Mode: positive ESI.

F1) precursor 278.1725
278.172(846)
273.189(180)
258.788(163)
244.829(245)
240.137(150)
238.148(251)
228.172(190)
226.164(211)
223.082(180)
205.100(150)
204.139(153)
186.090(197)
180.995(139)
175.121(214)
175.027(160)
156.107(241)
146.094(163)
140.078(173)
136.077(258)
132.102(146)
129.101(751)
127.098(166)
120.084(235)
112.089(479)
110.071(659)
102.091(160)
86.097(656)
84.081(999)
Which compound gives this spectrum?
Best ion formula, uncertain: C11H24N3O5+. Another ion of the same compound would help confirm this. Confidence 0.74. It comes off at 1.6 min.
Assigned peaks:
  84.081 C5H10N+
  86.097 C5H12N+
  102.091 C5H12NO+
  110.071 C5H8N3+
  129.101 C6H13N2O+
  132.102 C6H14NO2+
  136.077 C8H10NO+
  278.172 C11H24N3O5+ (precursor)

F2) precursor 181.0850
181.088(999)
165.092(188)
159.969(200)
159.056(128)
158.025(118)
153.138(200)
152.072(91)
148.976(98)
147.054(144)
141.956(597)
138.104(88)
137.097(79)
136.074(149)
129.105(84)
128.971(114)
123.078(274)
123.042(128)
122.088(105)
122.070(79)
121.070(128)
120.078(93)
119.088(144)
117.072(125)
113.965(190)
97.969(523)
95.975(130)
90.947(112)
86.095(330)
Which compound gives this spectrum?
Small ions: 137.097 C9H13O+. No formula scored well. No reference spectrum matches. It comes off at 1.6 min.

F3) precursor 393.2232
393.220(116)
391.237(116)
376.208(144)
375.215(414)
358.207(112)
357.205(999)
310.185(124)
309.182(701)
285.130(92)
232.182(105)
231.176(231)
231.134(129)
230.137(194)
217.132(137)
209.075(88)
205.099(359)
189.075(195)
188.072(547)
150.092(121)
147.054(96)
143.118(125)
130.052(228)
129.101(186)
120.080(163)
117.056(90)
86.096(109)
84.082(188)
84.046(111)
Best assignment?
Best ion formula, uncertain: C17H33N2O8+. A better scan would help confirm this. Confidence 0.81. It comes off at 1.5 min.
Assigned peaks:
  84.082 C5H10N+
  86.096 C5H12N+
  117.056 C5H9O3+
  120.080 C8H10N+
  130.052 C8H6N2+•
  143.118 C7H15N2O+
  150.092 C9H12NO+
  188.072 C11H10NO2+
  205.099 C11H13N2O2+
  231.134 C10H19N2O4+
  231.176 C16H23O+
  285.130 C9H21N2O8+
  309.182 C16H25N2O4+ (CH8O4 lost)
  357.205 C17H29N2O6+ (2 H2O lost)
  375.215 C17H31N2O7+ (H2O lost)
  393.220 C17H33N2O8+ (precursor)

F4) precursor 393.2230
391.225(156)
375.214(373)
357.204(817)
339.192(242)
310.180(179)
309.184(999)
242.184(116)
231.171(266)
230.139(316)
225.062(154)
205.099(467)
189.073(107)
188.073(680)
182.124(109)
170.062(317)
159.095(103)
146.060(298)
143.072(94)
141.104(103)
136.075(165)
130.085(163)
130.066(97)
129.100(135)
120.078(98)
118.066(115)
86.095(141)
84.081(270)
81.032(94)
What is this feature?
Best ion formula, uncertain: C17H33N2O8+. A better scan would help confirm this. It comes off at 1.5 min.

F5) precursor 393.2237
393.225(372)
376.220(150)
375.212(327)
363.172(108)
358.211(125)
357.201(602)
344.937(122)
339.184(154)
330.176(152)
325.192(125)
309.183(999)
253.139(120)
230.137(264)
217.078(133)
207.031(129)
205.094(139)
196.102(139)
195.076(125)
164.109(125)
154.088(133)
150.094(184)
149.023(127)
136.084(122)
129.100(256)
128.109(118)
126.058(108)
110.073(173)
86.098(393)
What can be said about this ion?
Best ion formula, uncertain: C17H33N2O8+. A better scan would help confirm this. Confidence 0.81. It comes off at 1.6 min.
Assigned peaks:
  86.098 C5H12N+
  149.023 C8H5O3+
  195.076 C9H11N2O3+
  253.139 C9H21N2O6+
  309.183 C16H25N2O4+ (CH8O4 lost)
  357.201 C17H29N2O6+ (2 H2O lost)
  358.211 C17H30N2O6+•
  375.212 C17H31N2O7+ (H2O lost)

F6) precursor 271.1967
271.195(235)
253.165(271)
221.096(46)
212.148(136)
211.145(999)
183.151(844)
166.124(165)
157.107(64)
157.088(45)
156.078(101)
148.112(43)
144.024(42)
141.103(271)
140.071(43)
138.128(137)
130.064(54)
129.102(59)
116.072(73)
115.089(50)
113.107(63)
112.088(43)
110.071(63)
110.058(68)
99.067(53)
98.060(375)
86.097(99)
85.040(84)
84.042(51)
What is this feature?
Best ion formula, uncertain: C12H24N5O2+. The selected precursor is its M+1 isotope peak. Confidence 0.51. It comes off at 1.5 min.

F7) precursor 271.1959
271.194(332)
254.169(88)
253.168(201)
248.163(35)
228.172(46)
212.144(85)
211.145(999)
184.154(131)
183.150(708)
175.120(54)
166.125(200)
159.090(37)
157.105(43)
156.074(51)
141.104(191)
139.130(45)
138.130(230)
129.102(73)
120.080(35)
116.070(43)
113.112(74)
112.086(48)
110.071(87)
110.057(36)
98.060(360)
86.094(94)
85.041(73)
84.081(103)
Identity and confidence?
Best ion formula, uncertain: C12H24N5O2+. The selected precursor is its M+1 isotope peak. Confidence 0.54. It comes off at 1.5 min.

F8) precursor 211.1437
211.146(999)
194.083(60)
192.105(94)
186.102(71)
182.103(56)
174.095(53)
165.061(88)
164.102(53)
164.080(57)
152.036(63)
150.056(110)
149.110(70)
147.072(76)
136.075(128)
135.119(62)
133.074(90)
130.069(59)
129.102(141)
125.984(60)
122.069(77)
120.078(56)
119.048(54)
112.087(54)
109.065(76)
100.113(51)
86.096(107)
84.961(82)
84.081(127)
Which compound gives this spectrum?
Ion formula C11H19N2O2+; adduct and structure open. A better scan would help confirm this. It comes off at 1.6 min.

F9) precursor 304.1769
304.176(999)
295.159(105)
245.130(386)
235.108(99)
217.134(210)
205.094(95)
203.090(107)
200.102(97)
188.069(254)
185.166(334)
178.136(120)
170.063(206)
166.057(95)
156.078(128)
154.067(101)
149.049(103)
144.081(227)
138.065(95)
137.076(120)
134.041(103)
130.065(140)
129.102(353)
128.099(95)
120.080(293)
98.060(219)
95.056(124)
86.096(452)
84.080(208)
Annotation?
Ion formula C15H22N5O2+; adduct and structure open. Likely class: Carboxylic acids and derivatives. A better scan would help confirm this. Confidence 0.92. It comes off at 1.5 min.
Assigned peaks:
  84.080 C5H10N+
  86.096 C5H12N+
  98.060 C5H8NO+
  129.102 C6H13N2O+
  130.065 C9H8N+
  144.081 C10H10N+
  156.078 C6H10N3O2+
  178.136 C12H18O+•
  188.069 C9H8N4O+•
  217.134 C13H17N2O+ (C2H5N3O lost)
  235.108 C10H13N5O2+•
  245.130 C14H17N2O2+ (CH5N3 lost)
  304.176 C15H22N5O2+ (precursor)

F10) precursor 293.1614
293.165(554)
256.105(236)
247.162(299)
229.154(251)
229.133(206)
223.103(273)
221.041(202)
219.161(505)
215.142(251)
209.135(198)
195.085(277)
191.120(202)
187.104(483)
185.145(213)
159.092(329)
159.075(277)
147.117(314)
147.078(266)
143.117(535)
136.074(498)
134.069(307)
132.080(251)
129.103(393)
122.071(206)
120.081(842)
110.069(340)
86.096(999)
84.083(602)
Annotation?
Mass differences fit C2H2O3 to 219.161. Small ions: 159.092 C10H11N2+, 147.117 C11H15+, 129.103 C6H13N2O+, 122.071 C6H8N3+, 120.081 C8H10N+, 86.096 C5H12N+. Often a marker: 159.092 (tryptophan immonium), 120.081 (phenylalanine immonium), 86.096 (leucine or isoleucine immonium); isomers are possible. No formula scored well. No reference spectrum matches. It comes off at 1.6 min.

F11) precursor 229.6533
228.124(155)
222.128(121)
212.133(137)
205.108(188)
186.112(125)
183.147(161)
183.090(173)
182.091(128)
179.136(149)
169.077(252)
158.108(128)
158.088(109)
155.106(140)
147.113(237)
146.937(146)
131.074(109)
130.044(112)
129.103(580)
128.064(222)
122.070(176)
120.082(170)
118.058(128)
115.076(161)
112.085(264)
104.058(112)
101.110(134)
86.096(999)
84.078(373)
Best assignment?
No formula scored well. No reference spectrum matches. It comes off at 1.6 min.

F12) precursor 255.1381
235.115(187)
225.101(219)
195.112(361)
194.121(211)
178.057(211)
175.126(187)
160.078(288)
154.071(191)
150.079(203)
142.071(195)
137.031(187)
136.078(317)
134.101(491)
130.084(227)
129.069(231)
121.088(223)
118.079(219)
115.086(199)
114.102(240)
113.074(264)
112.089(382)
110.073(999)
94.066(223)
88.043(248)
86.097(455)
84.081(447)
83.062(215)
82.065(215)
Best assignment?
Small ions: 114.102 C5H12N3+, 94.066 C6H8N+, 86.097 C5H12N+, 84.081 C5H10N+, 82.065 C5H8N+. Often a marker: 86.097 (leucine or isoleucine immonium), 84.081 (lysine or pipecolate immonium); isomers are possible. No formula scored well. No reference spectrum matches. It comes off at 1.5 min.

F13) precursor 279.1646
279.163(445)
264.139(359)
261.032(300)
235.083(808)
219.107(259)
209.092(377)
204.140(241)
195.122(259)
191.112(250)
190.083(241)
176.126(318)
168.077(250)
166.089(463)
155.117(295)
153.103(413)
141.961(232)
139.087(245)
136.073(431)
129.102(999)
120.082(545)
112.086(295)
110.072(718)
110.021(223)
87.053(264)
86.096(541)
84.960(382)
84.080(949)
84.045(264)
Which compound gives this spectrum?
Small ions: 120.082 C8H10N+, 86.096 C5H12N+, 84.080 C5H10N+. Often a marker: 120.082 (phenylalanine immonium), 86.096 (leucine or isoleucine immonium), 84.080 (lysine or pipecolate immonium); isomers are possible. No formula scored well. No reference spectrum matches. It comes off at 1.6 min.

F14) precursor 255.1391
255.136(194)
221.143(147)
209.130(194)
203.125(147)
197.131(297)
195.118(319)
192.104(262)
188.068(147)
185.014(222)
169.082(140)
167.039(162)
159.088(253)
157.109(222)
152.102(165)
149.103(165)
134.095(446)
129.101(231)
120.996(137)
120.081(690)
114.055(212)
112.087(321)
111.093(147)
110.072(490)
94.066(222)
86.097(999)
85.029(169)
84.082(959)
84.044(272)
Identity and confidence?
Mass differences fit C2H4O2 to 195.118. Small ions: 120.081 C8H10N+, 94.066 C6H8N+, 86.097 C5H12N+, 85.029 C4H5O2+. Often a marker: 120.081 (phenylalanine immonium), 86.097 (leucine or isoleucine immonium); isomers are possible. No formula scored well. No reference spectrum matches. It comes off at 1.6 min.

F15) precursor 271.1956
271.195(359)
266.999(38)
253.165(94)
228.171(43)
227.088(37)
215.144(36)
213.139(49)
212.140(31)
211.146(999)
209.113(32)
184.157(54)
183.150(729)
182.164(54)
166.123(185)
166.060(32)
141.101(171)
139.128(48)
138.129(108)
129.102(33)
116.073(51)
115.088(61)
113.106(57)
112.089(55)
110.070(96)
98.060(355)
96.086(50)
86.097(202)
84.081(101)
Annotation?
Small ions: 86.097 C5H12N+, 84.081 C5H10N+. Often a marker: 86.097 (leucine or isoleucine immonium); isomers are possible. No formula scored well. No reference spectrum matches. It comes off at 1.5 min.

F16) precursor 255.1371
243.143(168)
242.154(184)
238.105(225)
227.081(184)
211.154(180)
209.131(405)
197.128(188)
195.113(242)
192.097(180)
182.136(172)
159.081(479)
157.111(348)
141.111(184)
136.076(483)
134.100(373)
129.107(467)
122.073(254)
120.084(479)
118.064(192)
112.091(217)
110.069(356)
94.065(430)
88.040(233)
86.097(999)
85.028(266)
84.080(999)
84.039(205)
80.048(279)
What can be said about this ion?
Mass differences fit CH2O2 to 209.131. Small ions: 94.065 C6H8N+, 86.097 C5H12N+, 85.028 C4H5O2+, 84.080 C5H10N+. Often a marker: 86.097 (leucine or isoleucine immonium), 84.080 (lysine or pipecolate immonium); isomers are possible. No formula scored well. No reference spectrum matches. It comes off at 1.5 min.

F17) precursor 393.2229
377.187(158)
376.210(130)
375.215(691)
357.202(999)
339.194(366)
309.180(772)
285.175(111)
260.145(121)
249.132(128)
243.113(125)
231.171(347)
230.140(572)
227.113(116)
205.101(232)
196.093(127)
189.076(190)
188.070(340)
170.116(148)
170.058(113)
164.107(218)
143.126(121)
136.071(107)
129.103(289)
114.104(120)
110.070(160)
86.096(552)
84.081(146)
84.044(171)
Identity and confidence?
Best ion formula, uncertain: C17H33N2O8+. Confidence 0.80. It comes off at 1.6 min.
Assigned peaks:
  84.044 C4H6NO+
  84.081 C5H10N+
  86.096 C5H12N+
  129.103 C6H13N2O+
  164.107 C10H14NO+
  170.058 C8H10O4+•
  188.070 C11H10NO2+
  189.076 C8H13O5+
  205.101 C16H13+
  227.113 C8H19O7+
  230.140 C11H20NO4+
  231.171 C11H23N2O3+
  249.132 C11H21O6+
  309.180 C16H25N2O4+ (CH8O4 lost)
  339.194 C17H27N2O5+ (3 H2O lost)
  357.202 C17H29N2O6+ (2 H2O lost)
  375.215 C17H31N2O7+ (H2O lost)

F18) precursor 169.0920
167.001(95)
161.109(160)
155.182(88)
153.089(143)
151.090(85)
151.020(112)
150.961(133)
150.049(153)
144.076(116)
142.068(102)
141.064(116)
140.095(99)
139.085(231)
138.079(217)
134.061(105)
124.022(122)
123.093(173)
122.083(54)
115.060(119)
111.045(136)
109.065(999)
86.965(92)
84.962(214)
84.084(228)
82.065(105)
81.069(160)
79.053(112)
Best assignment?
Mass differences fit 3 H2O to 115.060. No formula scored well. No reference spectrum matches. It comes off at 1.6 min.

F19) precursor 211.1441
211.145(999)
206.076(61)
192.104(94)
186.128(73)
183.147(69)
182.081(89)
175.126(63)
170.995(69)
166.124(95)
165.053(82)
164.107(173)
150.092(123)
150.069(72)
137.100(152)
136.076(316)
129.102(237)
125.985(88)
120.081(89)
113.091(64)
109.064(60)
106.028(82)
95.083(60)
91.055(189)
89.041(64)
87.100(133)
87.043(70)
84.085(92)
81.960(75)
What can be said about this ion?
C11H19N2O2+; most likely C11H18N2O2 as [M+H]+. No structure assigned. It comes off at 1.6 min.

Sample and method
Organism or sample type: Eggerthella lenta
MS platform: maXis
Preparation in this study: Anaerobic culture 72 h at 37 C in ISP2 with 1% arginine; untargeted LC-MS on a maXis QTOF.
Time: 72 h
Setting: anaerobic, 37 C
Strain: CC82BHI2
Medium: ISP2 with 1% arginine
Method: maXis
Title: UCSF E lenta cultures of 30 isolates
